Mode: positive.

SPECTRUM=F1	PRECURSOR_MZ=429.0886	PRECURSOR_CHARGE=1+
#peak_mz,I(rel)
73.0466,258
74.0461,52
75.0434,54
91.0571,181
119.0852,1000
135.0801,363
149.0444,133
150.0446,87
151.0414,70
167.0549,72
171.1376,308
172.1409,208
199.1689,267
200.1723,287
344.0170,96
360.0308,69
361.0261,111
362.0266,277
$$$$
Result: Precursor loses C5H8 to 361.0261. By mass alone: 171.1376 C10H19O2+, 149.0444 C5H9O5+, 135.0801 C9H11O+, 119.0852 C9H11+, 75.0434 C3H7O2+. It comes off at 1062 s.

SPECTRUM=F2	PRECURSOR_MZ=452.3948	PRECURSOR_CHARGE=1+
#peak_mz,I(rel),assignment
57.0697,113,C4H9+
71.0854,171,C5H11+
83.0855,56,C6H11+
85.1010,106,C6H13+
86.0961,49,
89.0594,1000,
95.0859,53,C7H11+
111.1164,46,C8H15+
133.0856,748,
149.0229,51,
151.0961,49,C6H15O4+
177.1115,139,
195.1225,55,C8H19O5+
239.1484,429,C10H23O6+
276.1452,44,
280.2995,377,
298.3092,95,
435.3674,58,C24H51O6+
$$$$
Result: [M+NH4]+ of C24H50O6; probably CCCCCCCCCCCCCCOCCOCCOCCOCCOCCO or a near isomer. Likely class: Organooxygen compounds. Estimated probability 0.72. It comes off at 1040 s.
Candidates for C24H50O6 [M+NH4]+, with the chance of each: CCCCCCCCCCCCCCOCCOCCOCCOCCOCCO 72%; not listed 28%

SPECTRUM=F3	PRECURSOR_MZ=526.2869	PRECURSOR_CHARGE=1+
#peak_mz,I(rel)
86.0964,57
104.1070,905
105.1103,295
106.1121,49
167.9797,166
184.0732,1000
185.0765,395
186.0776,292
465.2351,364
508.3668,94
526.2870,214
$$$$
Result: By mass alone: 104.1070 C5H14NO+, 86.0964 C5H12N+. Possible markers: 104.1070 (choline). It comes off at 1049 s.

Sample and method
Species: Homo sapiens
Mass spectrometer: Orbitrap Eclipse
Sample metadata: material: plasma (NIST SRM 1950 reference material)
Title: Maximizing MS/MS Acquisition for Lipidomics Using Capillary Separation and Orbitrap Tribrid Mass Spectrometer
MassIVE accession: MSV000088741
